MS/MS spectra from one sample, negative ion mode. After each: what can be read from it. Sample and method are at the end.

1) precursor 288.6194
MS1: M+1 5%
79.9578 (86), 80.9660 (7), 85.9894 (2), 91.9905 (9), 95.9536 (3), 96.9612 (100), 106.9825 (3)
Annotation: Reads as multiply charged ion. Another ion of the same compound would help confirm this. (p = 0.90). Retention 7.9 min. CE 53.

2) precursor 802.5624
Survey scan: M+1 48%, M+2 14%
78.9594 (100, O3P-), 91.9914 (4), 201.7974 (3), 255.2334 (11, C16H31O2-), 256.2365 (6), 269.2049 (4), 279.2333 (18, C18H31O2-), 280.2360 (16), 338.3503 (3), 604.9498 (4), 743.5405 (19), 780.3927 (6)
Annotation: Ion C43H81NO10P-, likely [M+HCOO]- of C42H80NO8P; structure open. Likely class: Glycerophospholipids. This scan alone may not settle the call. (p = 0.83). Retention 8.3 min. CE 53.

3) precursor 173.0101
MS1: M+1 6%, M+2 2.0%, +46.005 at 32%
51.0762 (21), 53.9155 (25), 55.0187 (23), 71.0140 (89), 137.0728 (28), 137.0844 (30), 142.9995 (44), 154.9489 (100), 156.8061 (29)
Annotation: Precursor loses CH2O to 142.9995. By mass alone: 71.0140 C3H3O2-, 55.0187 C3H3O-. No formula scored well. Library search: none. Retention 8.6 min. CE 53.

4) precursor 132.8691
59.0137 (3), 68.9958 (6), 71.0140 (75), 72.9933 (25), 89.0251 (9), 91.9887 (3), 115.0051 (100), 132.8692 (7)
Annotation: No formula scored well. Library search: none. The spectrum may be mixed. Retention 8.7 min. CE 53.

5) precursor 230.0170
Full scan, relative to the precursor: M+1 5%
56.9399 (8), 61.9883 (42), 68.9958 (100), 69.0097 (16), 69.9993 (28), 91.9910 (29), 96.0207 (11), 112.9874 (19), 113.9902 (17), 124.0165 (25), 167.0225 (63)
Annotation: By mass alone: 96.0207 C3H2N3O-, 69.0097 C2HN2O-. No formula scored well. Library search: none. Retention 8.8 min. CE 53.

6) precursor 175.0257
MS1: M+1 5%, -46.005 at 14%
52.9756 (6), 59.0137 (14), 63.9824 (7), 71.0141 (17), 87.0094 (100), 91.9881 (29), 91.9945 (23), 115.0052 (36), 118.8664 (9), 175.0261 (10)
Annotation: Possibly a dimer of the ion at 87.0094. Precursor loses C2H4O2 to 115.0052. By mass alone: 71.0141 C3H3O2-, 59.0137 C2H3O2-. No formula scored well. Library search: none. Retention 8.8 min. CE 53.

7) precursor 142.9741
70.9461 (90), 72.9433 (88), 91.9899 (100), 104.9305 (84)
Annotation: Reads as inorganic or metal-containing ion. (p = 0.65). Retention 9.1 min. CE 53.

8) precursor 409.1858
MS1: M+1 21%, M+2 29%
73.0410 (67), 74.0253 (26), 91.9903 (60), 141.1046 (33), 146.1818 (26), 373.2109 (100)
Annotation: Best ion formula, uncertain: C16H30ClN4O6-. This scan alone may not settle the call. Retention 9.5 min. CE 53.

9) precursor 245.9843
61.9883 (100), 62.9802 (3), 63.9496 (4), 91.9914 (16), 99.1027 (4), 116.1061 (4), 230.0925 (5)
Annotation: Formula candidates: C4H9NO7PS- (score 0.11, explains 42%). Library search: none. Retention 9.5 min. CE 53.

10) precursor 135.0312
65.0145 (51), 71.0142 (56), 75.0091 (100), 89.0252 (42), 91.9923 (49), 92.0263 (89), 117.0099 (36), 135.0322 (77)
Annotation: Ion formula C5H3N4O-; adduct and structure open. The spectrum may be mixed. Retention 9.6 min. CE 53.

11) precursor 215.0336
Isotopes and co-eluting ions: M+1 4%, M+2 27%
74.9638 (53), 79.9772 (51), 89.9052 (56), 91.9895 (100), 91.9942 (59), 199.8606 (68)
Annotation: Reads as inorganic or metal-containing ion. (p = 0.65). Retention 9.7 min. CE 53.

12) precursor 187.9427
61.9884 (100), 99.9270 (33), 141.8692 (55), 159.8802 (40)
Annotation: Reads as inorganic or metal-containing ion. This scan alone may not settle the call. (p = 0.78) The spectrum may be mixed. Retention 9.7 min. CE 53.

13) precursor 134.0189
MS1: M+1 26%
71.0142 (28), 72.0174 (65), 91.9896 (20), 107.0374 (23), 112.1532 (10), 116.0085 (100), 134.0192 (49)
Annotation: Best ion formula, uncertain: C5HN4O-. The selected precursor is its M+1 isotope peak. Retention 9.7 min. CE 53.

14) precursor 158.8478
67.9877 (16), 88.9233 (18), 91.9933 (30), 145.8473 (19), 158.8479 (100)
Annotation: Reads as inorganic or metal-containing ion. (p = 0.65). Retention 9.8 min. CE 53.

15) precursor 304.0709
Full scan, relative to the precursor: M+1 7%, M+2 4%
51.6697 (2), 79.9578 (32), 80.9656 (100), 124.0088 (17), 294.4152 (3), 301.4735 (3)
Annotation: Reads as calcium adduct ion (CaC10H18NO7-). (p = 0.55). Retention 9.8 min. CE 53.

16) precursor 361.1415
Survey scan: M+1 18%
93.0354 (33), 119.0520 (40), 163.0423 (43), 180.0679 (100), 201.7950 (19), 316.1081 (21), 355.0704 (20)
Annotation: Ion formula C18H21N2O6-; adduct and structure open. Retention 10.0 min. CE 53.

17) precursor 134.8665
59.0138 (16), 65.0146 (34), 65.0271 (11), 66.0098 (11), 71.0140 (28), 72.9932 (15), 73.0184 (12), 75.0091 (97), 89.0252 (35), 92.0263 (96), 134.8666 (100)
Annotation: No formula scored well. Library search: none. The spectrum may be mixed. Retention 10.2 min. CE 53.

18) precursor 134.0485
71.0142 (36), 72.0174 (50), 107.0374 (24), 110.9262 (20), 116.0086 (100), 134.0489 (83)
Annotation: No formula scored well. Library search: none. The spectrum may be mixed. Retention 10.3 min. CE 53.

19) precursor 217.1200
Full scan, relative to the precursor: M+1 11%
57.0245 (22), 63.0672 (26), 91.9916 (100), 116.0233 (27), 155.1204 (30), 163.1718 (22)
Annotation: Best ion formula, uncertain: C9H17N2O4-. This scan alone may not settle the call. Retention 10.4 min. CE 53.

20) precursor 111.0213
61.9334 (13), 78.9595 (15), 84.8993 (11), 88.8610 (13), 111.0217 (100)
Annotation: Reads as inorganic or metal-containing ion. (p = 0.65). Retention 10.5 min. CE 53.

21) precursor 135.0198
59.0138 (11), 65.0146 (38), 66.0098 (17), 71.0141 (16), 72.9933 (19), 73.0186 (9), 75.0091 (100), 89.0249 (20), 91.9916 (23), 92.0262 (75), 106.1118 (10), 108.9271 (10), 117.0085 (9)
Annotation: By mass alone: 89.0249 C3H5O3-, 71.0141 C3H3O2-. Often a marker: 89.0249 (lactate); isomers are possible. No formula scored well. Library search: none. The spectrum may be mixed. Retention 10.6 min. CE 53.

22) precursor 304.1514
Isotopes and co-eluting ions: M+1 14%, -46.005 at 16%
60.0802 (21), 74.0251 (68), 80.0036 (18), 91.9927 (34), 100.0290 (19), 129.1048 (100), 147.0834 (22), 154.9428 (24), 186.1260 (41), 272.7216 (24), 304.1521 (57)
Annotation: Ion formula C12H22N3O6-; adduct and structure open. This scan alone may not settle the call. Retention 11.2 min. CE 53.

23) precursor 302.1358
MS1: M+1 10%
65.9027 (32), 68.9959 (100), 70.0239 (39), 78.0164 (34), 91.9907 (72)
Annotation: Ion formula C12H20N3O6-; adduct and structure open. This scan alone may not settle the call. Much of the strong signal is not assigned to this ion. Retention 11.2 min. CE 53.

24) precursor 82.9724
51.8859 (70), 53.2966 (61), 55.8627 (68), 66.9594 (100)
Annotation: Reads as inorganic or metal-containing ion. This scan alone may not settle the call. (p = 0.78). Retention 11.5 min. CE 53.

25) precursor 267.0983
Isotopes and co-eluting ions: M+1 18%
62.9285 (19), 73.0413 (45, C2H5N2O- loss of C10H10O4), 91.9901 (100), 236.0702 (22)
Annotation: Best ion formula, uncertain: C12H15N2O5-. (p = 0.51). Retention 11.6 min. CE 53.
Possible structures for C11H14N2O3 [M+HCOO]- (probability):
- Glycyl-phenylalanine, NCC(=O)NC(Cc1ccccc1)C(=O)O 0.27
- none of these 0.73

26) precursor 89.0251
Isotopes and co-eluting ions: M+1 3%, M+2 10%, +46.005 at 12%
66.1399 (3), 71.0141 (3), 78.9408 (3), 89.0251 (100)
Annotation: Best ion formula, uncertain: C3H5O3-. Retention 11.9 min. CE 53.

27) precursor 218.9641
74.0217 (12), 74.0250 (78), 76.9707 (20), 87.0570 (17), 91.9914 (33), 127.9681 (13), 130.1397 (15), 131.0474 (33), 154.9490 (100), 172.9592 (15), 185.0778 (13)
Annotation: Best ion formula, uncertain: C3H7O7S2-. This scan alone may not settle the call. Much of the strong signal is not assigned to this ion. The spectrum may be mixed. Retention 12.2 min. CE 53.

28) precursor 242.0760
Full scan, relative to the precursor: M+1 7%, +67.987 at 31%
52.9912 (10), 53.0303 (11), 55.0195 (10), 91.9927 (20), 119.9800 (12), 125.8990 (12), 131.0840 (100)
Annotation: Ion formula C7H13N3NaO5-; adduct and structure open. Another ion of the same compound would help confirm this. Retention 12.6 min. CE 53.

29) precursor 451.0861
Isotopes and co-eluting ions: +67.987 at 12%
57.9434 (3), 78.9595 (100, O3P-), 91.9926 (6), 93.0466 (4), 140.0134 (8), 208.0974 (4), 308.7545 (5), 430.3536 (5)
Annotation: Best ion formula, uncertain: C10H26N2NaO12P2-. Another ion of the same compound would help confirm this. (p = 0.75). Retention 12.8 min. CE 53.

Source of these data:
Sample origin: Mus musculus
Mass spectrometer: Thermo Q Exactive Orbitrap
Treatment: intracerebroventricular leptin
Dose: 3 µg per mouse
Time: 4 h after injection
Material: duodenum intestinal content
Sample: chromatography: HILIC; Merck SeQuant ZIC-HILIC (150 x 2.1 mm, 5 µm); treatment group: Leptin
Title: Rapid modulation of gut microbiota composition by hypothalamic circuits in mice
